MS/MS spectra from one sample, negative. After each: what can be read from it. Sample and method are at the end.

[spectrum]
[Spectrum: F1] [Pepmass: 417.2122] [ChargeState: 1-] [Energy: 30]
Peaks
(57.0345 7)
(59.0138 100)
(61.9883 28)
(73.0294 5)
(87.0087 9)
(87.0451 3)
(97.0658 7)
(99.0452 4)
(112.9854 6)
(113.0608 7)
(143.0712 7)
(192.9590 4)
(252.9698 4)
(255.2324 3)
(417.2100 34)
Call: Low-mass fragments fit 143.0712 C7H11O3-, 113.0608 C6H9O2-, 97.0658 C6H9O-, 87.0087 C3H3O3-, 73.0294 C3H5O2-, 59.0138 C2H3O2-, 57.0345 C3H5O-. Observed at 11.8 min.

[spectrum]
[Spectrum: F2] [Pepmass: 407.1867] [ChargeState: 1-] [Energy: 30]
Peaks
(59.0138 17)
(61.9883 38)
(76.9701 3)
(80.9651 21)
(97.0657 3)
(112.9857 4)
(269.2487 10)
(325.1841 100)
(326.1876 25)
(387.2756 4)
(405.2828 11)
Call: Reads as metal adduct ion. Observed at 11.8 min.

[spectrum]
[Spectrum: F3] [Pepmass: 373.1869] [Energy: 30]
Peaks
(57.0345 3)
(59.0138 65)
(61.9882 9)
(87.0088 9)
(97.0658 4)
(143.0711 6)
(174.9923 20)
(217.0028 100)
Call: Ion formula probably C18H29O8-. This spectrum alone may not be enough to confirm it. Much of the strong signal is not assigned to this ion. Observed at 11.8 min.

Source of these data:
Sample origin: Homo sapiens
Acquired on: Thermo Q Exactive Orbitrap
Material: blood serum
Clinical group: healthy control
Run details: sample source: Blood serum; treatment: C; chromatography: Reversed phase; ACQUITY UPLC BEH C18 (50 x 2.1 mm, 1.7 µm)
Dataset: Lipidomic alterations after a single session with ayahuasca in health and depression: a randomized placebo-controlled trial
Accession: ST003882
